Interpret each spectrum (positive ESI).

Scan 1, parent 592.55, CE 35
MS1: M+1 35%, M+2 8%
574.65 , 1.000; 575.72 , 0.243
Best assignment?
Reads as inorganic or metal-containing ion. It comes off at 6066 s.

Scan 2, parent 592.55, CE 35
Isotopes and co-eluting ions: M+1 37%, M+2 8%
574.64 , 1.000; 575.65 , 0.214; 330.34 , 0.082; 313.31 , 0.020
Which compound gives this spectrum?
Reads as inorganic or metal-containing ion. A better scan would help confirm this. It comes off at 6068 s.

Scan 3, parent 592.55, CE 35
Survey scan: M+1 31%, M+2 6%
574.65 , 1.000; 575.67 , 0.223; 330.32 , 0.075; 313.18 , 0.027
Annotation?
Reads as inorganic or metal-containing ion. It comes off at 6070 s.

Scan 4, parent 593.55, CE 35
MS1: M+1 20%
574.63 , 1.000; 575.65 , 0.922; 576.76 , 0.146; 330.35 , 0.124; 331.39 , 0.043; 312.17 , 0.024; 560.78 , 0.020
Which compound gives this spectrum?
Reads as inorganic or metal-containing ion. It comes off at 6074 s.

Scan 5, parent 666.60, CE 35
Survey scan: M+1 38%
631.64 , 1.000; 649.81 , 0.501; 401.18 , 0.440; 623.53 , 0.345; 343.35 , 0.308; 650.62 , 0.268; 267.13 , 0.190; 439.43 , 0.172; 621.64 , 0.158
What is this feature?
Reads as inorganic or metal-containing ion. It comes off at 6112 s.

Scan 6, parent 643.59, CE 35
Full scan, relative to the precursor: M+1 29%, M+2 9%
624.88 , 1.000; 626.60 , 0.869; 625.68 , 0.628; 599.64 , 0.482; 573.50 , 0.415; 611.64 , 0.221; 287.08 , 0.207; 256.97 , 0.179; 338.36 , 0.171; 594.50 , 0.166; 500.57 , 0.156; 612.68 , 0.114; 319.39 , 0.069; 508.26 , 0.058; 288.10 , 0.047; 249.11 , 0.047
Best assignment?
Reads as inorganic or metal-containing ion. It comes off at 6148 s.

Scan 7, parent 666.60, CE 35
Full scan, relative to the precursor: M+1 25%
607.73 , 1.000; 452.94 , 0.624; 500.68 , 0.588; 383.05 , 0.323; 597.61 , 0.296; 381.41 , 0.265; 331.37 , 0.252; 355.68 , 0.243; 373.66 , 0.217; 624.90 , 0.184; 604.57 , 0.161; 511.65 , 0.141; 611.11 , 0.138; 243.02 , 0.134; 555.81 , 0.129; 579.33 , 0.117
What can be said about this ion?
Reads as inorganic or metal-containing ion. It comes off at 6213 s.

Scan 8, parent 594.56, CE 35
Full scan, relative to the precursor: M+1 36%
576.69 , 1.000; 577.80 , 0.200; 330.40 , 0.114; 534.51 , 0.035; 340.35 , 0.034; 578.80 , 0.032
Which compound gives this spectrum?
Reads as inorganic or metal-containing ion. It comes off at 6289 s.

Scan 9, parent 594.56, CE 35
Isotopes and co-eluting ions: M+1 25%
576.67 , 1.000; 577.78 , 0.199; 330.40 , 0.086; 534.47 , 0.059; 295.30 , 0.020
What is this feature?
Reads as inorganic or metal-containing ion. A better scan would help confirm this. It comes off at 6291 s.

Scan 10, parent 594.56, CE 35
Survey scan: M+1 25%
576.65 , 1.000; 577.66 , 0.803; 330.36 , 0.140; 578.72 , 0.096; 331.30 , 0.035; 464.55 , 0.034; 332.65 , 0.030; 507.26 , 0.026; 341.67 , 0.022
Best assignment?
Reads as inorganic or metal-containing ion. It comes off at 6292 s.

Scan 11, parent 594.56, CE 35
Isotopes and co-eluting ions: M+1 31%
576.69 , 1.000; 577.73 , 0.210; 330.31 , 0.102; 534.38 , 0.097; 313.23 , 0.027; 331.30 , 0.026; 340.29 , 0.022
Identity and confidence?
Reads as inorganic or metal-containing ion. It comes off at 6293 s.

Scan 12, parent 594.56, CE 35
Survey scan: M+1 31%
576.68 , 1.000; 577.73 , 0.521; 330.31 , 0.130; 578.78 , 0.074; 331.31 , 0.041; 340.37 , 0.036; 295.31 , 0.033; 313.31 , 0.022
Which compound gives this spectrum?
Reads as inorganic or metal-containing ion. A better scan would help confirm this. It comes off at 6293 s.

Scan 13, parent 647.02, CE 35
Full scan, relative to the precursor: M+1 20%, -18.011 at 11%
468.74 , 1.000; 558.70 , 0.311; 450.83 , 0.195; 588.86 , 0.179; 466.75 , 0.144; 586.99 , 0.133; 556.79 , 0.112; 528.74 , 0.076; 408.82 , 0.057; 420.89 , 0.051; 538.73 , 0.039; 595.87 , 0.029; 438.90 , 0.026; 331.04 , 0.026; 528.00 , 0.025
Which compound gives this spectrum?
Reads as inorganic or metal-containing ion. It comes off at 6307 s.

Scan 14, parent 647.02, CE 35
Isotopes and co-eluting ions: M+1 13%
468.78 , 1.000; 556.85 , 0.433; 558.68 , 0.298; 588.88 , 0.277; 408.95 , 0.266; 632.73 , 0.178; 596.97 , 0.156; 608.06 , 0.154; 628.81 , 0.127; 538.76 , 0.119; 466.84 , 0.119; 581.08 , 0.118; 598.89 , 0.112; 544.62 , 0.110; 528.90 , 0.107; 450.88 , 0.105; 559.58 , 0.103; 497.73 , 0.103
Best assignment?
Reads as inorganic or metal-containing ion. It comes off at 6308 s.

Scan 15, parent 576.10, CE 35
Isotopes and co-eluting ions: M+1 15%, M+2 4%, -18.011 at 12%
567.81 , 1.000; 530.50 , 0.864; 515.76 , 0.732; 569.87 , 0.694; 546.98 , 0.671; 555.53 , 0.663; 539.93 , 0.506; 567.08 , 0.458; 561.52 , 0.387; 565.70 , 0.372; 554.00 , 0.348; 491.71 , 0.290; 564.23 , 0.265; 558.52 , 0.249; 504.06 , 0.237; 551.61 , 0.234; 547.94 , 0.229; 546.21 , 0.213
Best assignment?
Reads as inorganic or metal-containing ion. It comes off at 6309 s.

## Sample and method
Listed for the study as a whole: food metagenome, blank sample
Acquired on: LTQ-FT (Thermo Fisher Scientific)
This injection: organism: food metagenome; food: Honey
Data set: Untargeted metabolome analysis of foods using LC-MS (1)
